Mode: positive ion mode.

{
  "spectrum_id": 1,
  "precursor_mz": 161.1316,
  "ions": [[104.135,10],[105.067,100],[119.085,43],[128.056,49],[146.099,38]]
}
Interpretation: Ion formula probably C12H17+. Some main peaks are unassigned, so the spectrum may be mixed. Elutes at 20.5 min.

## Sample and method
Sample origin: Bacillus axarquiensis
MS platform: micrOTOF-Q II
Sample: extract: ethyl acetate; insecticidal activity class: C; method: C18 reverse phase, ESI positive, micrOTOF-Q II; medium: A1 liquid medium; material: bacterial culture extract
Title: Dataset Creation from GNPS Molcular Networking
